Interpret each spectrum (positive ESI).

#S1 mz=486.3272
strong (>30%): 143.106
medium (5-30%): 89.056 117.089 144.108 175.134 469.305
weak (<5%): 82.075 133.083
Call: Tentative composition C22H48NO10+. A better scan would help confirm this. Estimated probability 0.63. Observed at 3.0 min.
Possible structures for C22H44O10 [M+NH4]+ (probability): CCCCCC(=O)OCCOCCOCCOCCOCCOCCOCCOCCO 28%; not listed 72%
Peaks: 143.106 C8H15O2+

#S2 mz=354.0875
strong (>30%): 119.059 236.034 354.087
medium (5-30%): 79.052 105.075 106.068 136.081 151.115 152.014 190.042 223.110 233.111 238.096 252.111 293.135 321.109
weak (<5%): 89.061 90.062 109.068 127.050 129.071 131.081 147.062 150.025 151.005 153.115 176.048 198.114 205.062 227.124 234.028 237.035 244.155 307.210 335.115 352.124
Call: Likely Cc1c(OCC(F)(F)F)ccnc1CSc1nc2ccccc2[nH]1 (C16H14F3N3OS, [M+H]+). Estimated probability 0.77. Observed at 3.0 min.
Possible structures for C16H14F3N3OS [M+H]+ (probability): Cc1c(OCC(F)(F)F)ccnc1CSc1nc2ccccc2[nH]1 77%; not listed 23%
Peaks: 106.068 C4H12NS+; 119.059 C7H7N2+; 129.071 C7H10FO+; 147.062 C7H9F2O+; 190.042 C9H8N3S+; 233.111 C15H15F2+; 238.096 C14H12N3O+; 321.109 C16H14F3N3O+•; 354.087 precursor

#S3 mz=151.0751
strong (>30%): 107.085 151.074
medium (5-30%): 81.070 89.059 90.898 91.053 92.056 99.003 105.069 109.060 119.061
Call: C9H11O2+; most likely C9H10O2 as [M+H]+. No structure assigned. A better scan would help confirm this. Estimated probability 0.92. Observed at 3.1 min.
Possible structures for C9H10O2 [M+H]+ (probability): 3,4-Dimethylbenzoic acid, Cc1ccc(C(=O)O)cc1C 21%; Hydrocinnamic acid, O=C(O)CCc1ccccc1 8%; 3,5-dimethylbenzoic acid, Cc1cc(C)cc(C(=O)O)c1 7%; 2,3-dimethylbenzoic acid, Cc1cccc(C(=O)O)c1C 6%; 2,4-dimethylbenzoic acid, Cc1ccc(C(=O)O)c(C)c1 5%; not listed 53%
Peaks: 81.070 C6H9+ (C3H2O2 lost); 105.069 C8H9+ (CH2O2 lost); 107.085 C8H11+ (CO2 lost); 151.074 precursor

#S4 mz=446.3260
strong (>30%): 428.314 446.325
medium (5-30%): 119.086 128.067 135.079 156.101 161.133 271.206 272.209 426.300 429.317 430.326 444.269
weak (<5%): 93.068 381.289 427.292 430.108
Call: Ion formula C27H44NO4+; adduct and structure open. A better scan would help confirm this. Estimated probability 0.93. Observed at 3.1 min.
Peaks: 119.086 C9H11+; 135.079 C9H11O+; 156.101 C8H14NO2+; 428.314 C27H42NO3+ (H2O lost); 446.325 precursor

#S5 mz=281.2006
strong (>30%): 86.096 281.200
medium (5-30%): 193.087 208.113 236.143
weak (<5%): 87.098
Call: Tentatively imipramine, CN(C)CCCN1c2ccccc2CCc2ccccc21 (C19H24N2, [M+H]+). Estimated probability 0.61. Observed at 3.2 min.
Possible structures for C19H24N2 [M+H]+ (probability): imipramine, CN(C)CCCN1c2ccccc2CCc2ccccc21 61%; CN(C)CCCN1C=CC2=C(CCC=C2)c2ccccc21 7%; not listed 32%
Peaks: 86.096 C5H12N+; 193.087 C14H11N+•; 208.113 C15H14N+ (C4H11N lost); 236.143 C17H18N+ (C2H7N lost); 281.200 precursor

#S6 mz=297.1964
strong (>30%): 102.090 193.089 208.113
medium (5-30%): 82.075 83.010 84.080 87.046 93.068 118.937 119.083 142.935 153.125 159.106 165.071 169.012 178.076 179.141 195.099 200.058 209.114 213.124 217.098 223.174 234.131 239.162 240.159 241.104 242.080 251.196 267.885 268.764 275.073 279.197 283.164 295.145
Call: C19H25N2O+; most likely C19H24N2O as [M+H]+. No structure assigned. Observed at 3.3 min.

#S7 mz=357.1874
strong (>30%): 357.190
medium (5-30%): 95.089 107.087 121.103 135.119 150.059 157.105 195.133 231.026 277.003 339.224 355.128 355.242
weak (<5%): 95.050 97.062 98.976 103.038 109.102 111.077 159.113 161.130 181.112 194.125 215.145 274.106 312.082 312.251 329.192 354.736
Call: Tentative composition C18H29O7+. A better scan would help confirm this. Observed at 3.4 min.

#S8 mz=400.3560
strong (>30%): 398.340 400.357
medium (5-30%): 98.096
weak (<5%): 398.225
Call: Tentative composition C27H46NO+. A better scan would help confirm this. Observed at 3.5 min.

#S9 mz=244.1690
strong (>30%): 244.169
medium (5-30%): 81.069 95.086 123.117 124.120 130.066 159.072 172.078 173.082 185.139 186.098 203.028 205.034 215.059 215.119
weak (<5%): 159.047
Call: Tentative composition C16H22NO+. Observed at 3.6 min.

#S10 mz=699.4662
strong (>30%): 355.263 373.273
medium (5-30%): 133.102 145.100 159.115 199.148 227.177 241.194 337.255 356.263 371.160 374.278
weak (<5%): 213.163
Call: Low-mass fragments fit 159.115 C12H15+, 145.100 C11H13+. Observed at 3.7 min.

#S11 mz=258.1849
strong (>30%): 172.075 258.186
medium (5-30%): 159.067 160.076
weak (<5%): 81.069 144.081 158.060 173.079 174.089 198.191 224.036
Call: Tentatively 2-n-octyl-4-hydroxyquinoline, CCCCCCCCc1cc(=O)c2ccccc2[nH]1 (C17H23NO, [M+H]+). Estimated probability 0.65. Observed at 3.7 min.
Possible structures for C17H23NO [M+H]+ (probability): 2-n-octyl-4-hydroxyquinoline, CCCCCCCCc1cc(=O)c2ccccc2[nH]1 65%; 2-(6-methylheptyl)-1H-quinolin-4-one, CC(C)CCCCCc1cc(=O)c2ccccc2[nH]1 3%; not listed 32%
Peaks: 81.069 C6H9+; 144.081 C10H10N+; 158.060 C10H8NO+; 159.067 C10H9NO+•; 160.076 C10H10NO+ (C7H14 lost); 172.075 C11H10NO+ (C6H14 lost); 258.186 precursor

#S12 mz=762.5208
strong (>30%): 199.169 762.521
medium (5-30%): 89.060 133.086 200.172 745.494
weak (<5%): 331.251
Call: Likely CCCCCCCCCC(=O)OCCOCCOCCOCCOCCOCCOCCOCCOCCOCCOCCOCCOCCO (C36H72O15, [M+NH4]+). Estimated probability 0.73. Observed at 3.8 min.
Possible structures for C36H72O15 [M+NH4]+ (probability): CCCCCCCCCC(=O)OCCOCCOCCOCCOCCOCCOCCOCCOCCOCCOCCOCCOCCO 73%; not listed 27%
Peaks: 89.060 C4H9O2+; 133.086 C6H13O3+; 199.169 C12H23O2+; 745.494 C36H73O15+ (NH3 lost); 762.521 precursor

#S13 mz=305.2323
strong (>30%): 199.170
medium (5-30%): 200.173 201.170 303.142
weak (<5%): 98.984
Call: Tentatively 2-[2-(2-hydroxyethoxy)ethoxy]ethyl decanoate, CCCCCCCCCC(=O)OCCOCCOCCO (C16H32O5, [M+H]+). A better scan would help confirm this. Estimated probability 0.52. Observed at 4.0 min.
Possible structures for C16H32O5 [M+H]+ (probability): 2-[2-(2-hydroxyethoxy)ethoxy]ethyl decanoate, CCCCCCCCCC(=O)OCCOCCOCCO 52%; not listed 48%
Peaks: 199.170 C12H23O2+

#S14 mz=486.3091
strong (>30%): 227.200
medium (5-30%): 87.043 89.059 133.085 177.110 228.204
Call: Low-mass fragments fit 89.059 C4H9O2+, 87.043 C4H7O2+. Observed at 4.3 min.

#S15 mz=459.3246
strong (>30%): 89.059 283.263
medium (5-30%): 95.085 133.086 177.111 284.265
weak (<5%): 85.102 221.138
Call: Low-mass fragments fit 133.086 C6H13O3+, 95.085 C7H11+, 89.059 C4H9O2+. Observed at 5.5 min.

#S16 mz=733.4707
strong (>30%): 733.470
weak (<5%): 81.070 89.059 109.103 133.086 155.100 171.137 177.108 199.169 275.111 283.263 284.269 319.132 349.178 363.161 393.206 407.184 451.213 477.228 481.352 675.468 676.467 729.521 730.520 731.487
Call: Low-mass fragments fit 89.059 C4H9O2+, 81.070 C6H9+. Observed at 5.7 min.

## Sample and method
Organism or sample type: Homo sapiens
Instrument: maXis
Material: feces (swab extract)
Method: RP C18 LC-MS/MS positive, maXis qTOF
Extract: 90% ethanol
Data set: AMG 500 antibiotics 09222016
Keywords: Fecal, American Gut, antibiotic
